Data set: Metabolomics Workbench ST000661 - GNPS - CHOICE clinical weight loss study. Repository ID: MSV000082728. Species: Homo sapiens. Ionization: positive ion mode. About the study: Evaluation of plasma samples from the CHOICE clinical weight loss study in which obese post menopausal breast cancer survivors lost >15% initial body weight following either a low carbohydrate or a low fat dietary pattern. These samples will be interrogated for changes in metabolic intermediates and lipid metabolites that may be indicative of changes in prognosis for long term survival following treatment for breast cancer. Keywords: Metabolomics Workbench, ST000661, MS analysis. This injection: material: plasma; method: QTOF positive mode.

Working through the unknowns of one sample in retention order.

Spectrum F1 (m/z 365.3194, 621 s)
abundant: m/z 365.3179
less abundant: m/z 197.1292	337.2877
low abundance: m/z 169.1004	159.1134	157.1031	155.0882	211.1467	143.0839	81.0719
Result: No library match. Formula: undetermined. Neutral losses: C2H4 to 337.2877. Fragments with one fitting formula: 159.1134 C7H15N2O2+.

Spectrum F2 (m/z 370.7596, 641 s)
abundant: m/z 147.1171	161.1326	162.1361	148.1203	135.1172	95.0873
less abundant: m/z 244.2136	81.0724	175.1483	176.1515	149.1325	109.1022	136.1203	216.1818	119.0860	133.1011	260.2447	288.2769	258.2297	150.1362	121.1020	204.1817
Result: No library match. Formula: undetermined. Fragments with one fitting formula: 161.1326 C12H17+, 149.1325 C11H17+, 147.1171 C11H15+, 135.1172 C10H15+, 133.1011 C10H13+, 121.1020 C9H13+, 119.0860 C9H11+.

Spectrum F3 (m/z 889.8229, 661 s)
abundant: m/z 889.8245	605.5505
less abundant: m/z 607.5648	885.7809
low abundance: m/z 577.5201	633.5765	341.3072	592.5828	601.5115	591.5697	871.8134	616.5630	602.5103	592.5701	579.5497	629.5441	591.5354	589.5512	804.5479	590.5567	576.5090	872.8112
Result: C57H109O6+; most likely C57H108O6 as [M+H]+. No structure assigned. Class: Glycerolipids. Estimated probability 0.90.
Peaks:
889.8245: C57H109O6+ precursor
871.8134: C57H107O5+ loss of H2O
607.5648: C39H75O4+
605.5505: C39H73O4+
591.5697: C39H75O3+
591.5354: C38H71O4+
577.5201: C37H69O4+
341.3072: C21H41O3+
